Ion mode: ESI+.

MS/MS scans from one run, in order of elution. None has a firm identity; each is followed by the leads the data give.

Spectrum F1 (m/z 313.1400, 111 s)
{"msms": [[70.065, 15, "C4H8N+"], [87.044, 12, "C4H7O2+"], [89.060, 14, "C4H9O2+"], [101.060, 9, "C5H9O2+"], [103.039, 50, "C4H7O3+"], [149.060, 23, "C9H9O2+ (loss of C5H12N2O4)"], [162.091, 15, "C10H12NO+ (loss of C4H9NO5)"], [192.102, 41, "C11H14NO2+ (loss of C3H7NO4)"], [196.097, 10, "C10H14NO3+ (loss of C4H7NO3)"], [199.087, 15, "C12H11N2O+ (loss of C2H10O5)"], [208.097, 57, "C11H14NO3+ (loss of C3H7NO3)"], [217.097, 20, "C12H13N2O2+ (loss of C2H8O4)"], [218.081, 25, "C12H12NO3+ (loss of C2H9NO3)"], [232.097, 15, "C13H14NO3+ (loss of CH7NO3)"], [235.108, 25, "C12H15N2O3+ (loss of C2H6O3)"], [236.092, 100, "C12H14NO4+ (loss of C2H7NO2)"], [237.095, 9], [250.107, 26, "C13H16NO4+ (loss of CH5NO2)"], [253.118, 17, "C12H17N2O4+ (loss of C2H4O2)"], [260.092, 71, "C14H14NO4+ (loss of 2 H2O + NH3)"], [261.096, 15], [278.103, 54, "C14H16NO5+ (loss of H2O + NH3)"]]}
What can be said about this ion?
Ion C14H21N2O6+, likely [M+H]+ of C14H20N2O6; structure open. Confidence 0.80.

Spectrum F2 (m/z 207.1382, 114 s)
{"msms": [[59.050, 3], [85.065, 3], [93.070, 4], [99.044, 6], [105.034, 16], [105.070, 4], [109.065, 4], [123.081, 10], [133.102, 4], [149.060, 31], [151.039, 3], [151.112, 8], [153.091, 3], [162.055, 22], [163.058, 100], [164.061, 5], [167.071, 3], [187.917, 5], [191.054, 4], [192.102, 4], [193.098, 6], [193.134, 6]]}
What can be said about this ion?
Tentative composition C13H19O2+. A better scan would help confirm this. Much of the strong signal is not assigned to this ion.

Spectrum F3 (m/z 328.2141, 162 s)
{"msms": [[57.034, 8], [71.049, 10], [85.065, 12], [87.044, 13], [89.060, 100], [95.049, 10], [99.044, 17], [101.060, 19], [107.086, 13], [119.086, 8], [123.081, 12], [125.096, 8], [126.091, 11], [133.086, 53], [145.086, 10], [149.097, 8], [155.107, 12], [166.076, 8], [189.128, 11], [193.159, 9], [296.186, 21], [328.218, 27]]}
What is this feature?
Low-mass fragments fit 149.097 C10H13O+, 133.086 C6H13O3+, 126.091 C7H12NO+, 125.096 C8H13O+, 123.081 C8H11O+, 119.086 C9H11+, 107.086 C8H11+, 101.060 C5H9O2+, 99.044 C5H7O2+, 95.049 C6H7O+, 89.060 C4H9O2+, 87.044 C4H7O2+, 85.065 C5H9O+, 71.049 C4H7O+, 57.034 C3H5O+. Often a marker: 133.086 (polyethylene glycol unit), 89.060 (polyethylene glycol unit); isomers are possible.

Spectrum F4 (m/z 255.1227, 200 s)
{"msms": [[69.034, 3], [71.049, 3], [95.049, 3], [95.086, 7, "C7H11+ (loss of C6H8O5)"], [99.044, 5, "C5H7O2+ (loss of C8H12O3)"], [105.034, 15, "C7H5O+ (loss of C6H14O4)"], [111.081, 3], [123.081, 8, "C8H11O+ (loss of C5H8O4)"], [141.091, 12, "C8H13O2+ (loss of C5H6O3)"], [149.060, 100, "C9H9O2+ (loss of C4H10O3)"], [150.063, 9], [151.075, 4, "C9H11O2+ (loss of C4H8O3)"], [155.107, 4], [167.086, 4], [169.086, 51, "C9H13O3+ (loss of C4H6O2)"], [170.089, 6], [173.133, 3], [191.144, 3], [209.154, 9], [219.138, 4], [224.038, 10], [237.149, 4]]}
What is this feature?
[M+H]+ of C13H18O5; best candidate, uncertain: 2-[2-(2-hydroxyethoxy)ethoxy]ethyl benzoate, O=C(OCCOCCOCCO)c1ccccc1. Confidence 0.59.
Ranked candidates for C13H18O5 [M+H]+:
  59% 2-[2-(2-hydroxyethoxy)ethoxy]ethyl benzoate, O=C(OCCOCCOCCO)c1ccccc1
  41% not listed

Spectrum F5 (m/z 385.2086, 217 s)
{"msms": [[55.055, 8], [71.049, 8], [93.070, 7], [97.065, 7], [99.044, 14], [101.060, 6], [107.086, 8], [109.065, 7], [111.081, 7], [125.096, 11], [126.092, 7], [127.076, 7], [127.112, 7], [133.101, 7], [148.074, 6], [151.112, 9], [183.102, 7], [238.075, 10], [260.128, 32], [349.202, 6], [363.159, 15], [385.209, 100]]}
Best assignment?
Low-mass fragments fit 151.112 C10H15O+, 133.101 C10H13+, 127.112 C8H15O+, 127.076 C7H11O2+, 126.092 C7H12NO+, 125.096 C8H13O+, 111.081 C7H11O+, 109.065 C7H9O+, 107.086 C8H11+, 101.060 C5H9O2+, 99.044 C5H7O2+, 97.065 C6H9O+, 93.070 C7H9+, 71.049 C4H7O+, 55.055 C4H7+.

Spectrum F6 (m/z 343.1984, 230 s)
{"msms": [[59.050, 10, "C3H7O+"], [89.060, 8], [95.086, 10, "C7H11+"], [99.044, 22, "C5H7O2+"], [107.086, 9, "C8H11+"], [109.065, 10, "C7H9O+"], [109.101, 9, "C8H13+"], [123.080, 9, "C8H11O+"], [125.096, 8, "C8H13O+"], [127.112, 7, "C8H15O+"], [133.101, 7, "C10H13+"], [148.073, 9, "C7H11NNaO+ (loss of C11H17NO2)"], [149.096, 8, "C10H13O+ (loss of C8H15N2NaO2)"], [151.112, 8, "C10H15O+ (loss of C8H13N2NaO2)"], [155.107, 12, "C9H15O2+ (loss of C9H13N2NaO)"], [163.112, 9, "C11H15O+ (loss of C7H13N2NaO2)"], [205.123, 25, "C13H17O2+ (loss of C5H11N2NaO)"], [223.133, 39, "C13H19O3+ (loss of C5H9N2Na)"], [273.185, 7, "C18H25O2+ (loss of H3N2NaO)"], [291.195, 33, "C18H27O3+ (loss of HN2Na)"], [309.206, 35], [343.199, 100, "C18H28N2NaO3+ precursor"]]}
Best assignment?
Tentative composition C18H28N2NaO3+. This ion alone may not settle the call. Confidence 0.74.

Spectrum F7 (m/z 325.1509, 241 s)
{"msms": [[59.050, 9, "C3H7O+"], [71.049, 10, "C4H7O+"], [81.070, 9, "C6H9+"], [93.070, 8, "C7H9+"], [95.086, 11, "C7H11+"], [97.065, 11, "C6H9O+"], [99.044, 36, "C5H7O2+"], [105.034, 15, "C7H5O+"], [107.086, 11, "C8H11+"], [109.101, 8, "C8H13+"], [123.081, 12, "C8H11O+"], [125.096, 10, "C8H13O+"], [135.021, 10], [141.091, 8, "C8H13O2+ (loss of C9H9N2NaO)"], [143.071, 13, "C7H11O3+ (loss of C10H11N2Na)"], [149.060, 100, "C9H9O2+ (loss of C8H13N2NaO)"], [165.091, 8, "C10H13O2+ (loss of C7H9N2NaO)"], [179.107, 9, "C11H15O2+ (loss of C6H7N2NaO)"], [273.185, 7], [289.180, 14], [291.196, 9], [325.152, 62, "C17H22N2NaO3+ precursor"]]}
Best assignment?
Tentative composition C17H22N2NaO3+. This ion alone may not settle the call. Confidence 0.52.

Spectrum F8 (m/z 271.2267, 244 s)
{"msms": [[55.055, 13, "C4H7+"], [59.050, 100, "C3H7O+"], [67.055, 10, "C5H7+"], [69.070, 27, "C5H9+"], [81.070, 19, "C6H9+ (loss of C10H22O3)"], [83.086, 23, "C6H11+ (loss of C10H20O3)"], [87.044, 12, "C4H7O2+ (loss of C12H24O)"], [90.977, 14], [93.070, 31, "C7H9+ (loss of C9H22O3)"], [95.085, 18, "C7H11+ (loss of C9H20O3)"], [97.065, 13, "C6H9O+ (loss of C10H22O2)"], [97.101, 25, "C7H13+ (loss of C9H18O3)"], [107.086, 13, "C8H11+ (loss of C8H20O3)"], [109.101, 14, "C8H13+ (loss of C8H18O3)"], [111.081, 12, "C7H11O+ (loss of C9H20O2)"], [119.086, 10, "C9H11+ (loss of C7H20O3)"], [121.101, 12, "C9H13+ (loss of C7H18O3)"], [133.101, 12, "C10H13+ (loss of C6H18O3)"], [149.060, 12], [175.148, 14, "C13H19+ (loss of C3H12O3)"], [217.195, 18, "C16H25+ (loss of 3 H2O)"], [228.196, 18]]}
Best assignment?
Ion C16H31O3+, likely [M+H]+ of C16H30O3; structure open. Confidence 0.84.

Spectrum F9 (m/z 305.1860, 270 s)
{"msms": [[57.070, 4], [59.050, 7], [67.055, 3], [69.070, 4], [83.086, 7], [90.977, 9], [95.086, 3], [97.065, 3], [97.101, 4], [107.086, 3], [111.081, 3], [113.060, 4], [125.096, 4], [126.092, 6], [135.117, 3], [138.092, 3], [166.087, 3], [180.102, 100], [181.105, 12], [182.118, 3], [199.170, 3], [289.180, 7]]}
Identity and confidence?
Formula candidates: C17H25N2O3+ (82% of fragment height). Low-mass fragments fit 126.092 C7H12NO+, 83.086 C6H11+, 59.050 C3H7O+.

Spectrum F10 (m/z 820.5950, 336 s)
{"msms": [[57.070, 33, "C4H9+"], [69.070, 4], [71.086, 33, "C5H11+"], [73.065, 9, "C4H9O+"], [85.101, 27, "C6H13+"], [87.044, 18, "C4H7O2+"], [89.060, 100, "C4H9O2+"], [90.063, 5], [91.888, 10], [97.101, 4], [111.117, 4, "C8H15+"], [117.091, 7, "C6H13O2+"], [119.149, 3], [131.071, 3], [133.086, 56, "C6H13O3+"], [176.852, 3], [177.112, 12, "C8H17O4+"], [280.299, 3], [290.970, 3], [471.347, 4], [733.410, 4], [808.974, 4]]}
Identity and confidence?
Ion C40H86NO15+, likely [M+NH4]+ of C40H82O15; structure open. Confidence 0.87.
Ranked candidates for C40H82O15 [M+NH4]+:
  30% CCCCCCCCCCCCOCCOCCOCCOCCOCCOCCOCCOCCOCCOCCOCCOCCOCCOCCO
  70% not listed

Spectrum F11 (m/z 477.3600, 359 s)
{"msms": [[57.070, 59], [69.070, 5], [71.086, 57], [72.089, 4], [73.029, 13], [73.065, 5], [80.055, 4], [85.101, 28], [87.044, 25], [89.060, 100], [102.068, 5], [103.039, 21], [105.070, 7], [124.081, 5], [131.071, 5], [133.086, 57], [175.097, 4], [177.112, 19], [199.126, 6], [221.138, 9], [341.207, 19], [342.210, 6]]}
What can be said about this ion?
Low-mass fragments fit 133.086 C6H13O3+, 105.070 C8H9+, 103.039 C4H7O3+, 89.060 C4H9O2+, 87.044 C4H7O2+, 85.101 C6H13+, 73.065 C4H9O+, 73.029 C3H5O2+, 71.086 C5H11+, 69.070 C5H9+, 57.070 C4H9+. Often a marker: 133.086 (polyethylene glycol unit), 89.060 (polyethylene glycol unit); isomers are possible.

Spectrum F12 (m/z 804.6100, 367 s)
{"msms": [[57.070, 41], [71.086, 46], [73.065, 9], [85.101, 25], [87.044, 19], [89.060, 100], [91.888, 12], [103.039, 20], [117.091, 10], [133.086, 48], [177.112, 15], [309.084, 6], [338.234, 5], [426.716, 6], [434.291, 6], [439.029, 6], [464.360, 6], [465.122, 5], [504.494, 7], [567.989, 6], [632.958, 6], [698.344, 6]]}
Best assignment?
Low-mass fragments fit 133.086 C6H13O3+, 117.091 C6H13O2+, 103.039 C4H7O3+, 89.060 C4H9O2+, 87.044 C4H7O2+, 85.101 C6H13+, 73.065 C4H9O+, 71.086 C5H11+, 57.070 C4H9+. Often a marker: 133.086 (polyethylene glycol unit), 89.060 (polyethylene glycol unit); isomers are possible.

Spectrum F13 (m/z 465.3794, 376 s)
{"msms": [[57.070, 20, "C4H9+"], [71.086, 19, "C5H11+"], [85.101, 13, "C6H13+"], [87.959, 6], [89.060, 100], [90.976, 7], [91.889, 8], [99.044, 9, "C5H7O2+"], [103.039, 9, "C4H7O3+"], [111.153, 7], [125.016, 6], [133.086, 42], [177.113, 12], [182.895, 6], [183.807, 6], [195.241, 6], [227.841, 7], [239.149, 8, "C10H23O6+"], [241.177, 6], [375.133, 9], [385.179, 18], [411.881, 6]]}
What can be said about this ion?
Ion C25H53O7+, likely [M+H]+ of C25H52O7; structure open. Likely class: Organooxygen compounds. Confidence 0.89.
Ranked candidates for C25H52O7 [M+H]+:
  30% CCCCCCCCCCCCCOCCOCCOCCOCCOCCOCCO
  12% CC(C)CCCCCCCCCCOCCOCCOCCOCCOCCOCCO
  58% not listed

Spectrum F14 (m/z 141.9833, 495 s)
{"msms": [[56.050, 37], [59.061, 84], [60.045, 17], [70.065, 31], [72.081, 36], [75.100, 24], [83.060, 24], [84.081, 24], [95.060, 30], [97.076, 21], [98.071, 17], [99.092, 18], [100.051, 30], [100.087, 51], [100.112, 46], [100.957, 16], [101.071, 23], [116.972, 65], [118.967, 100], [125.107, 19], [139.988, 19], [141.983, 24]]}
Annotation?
No confident match or formula.
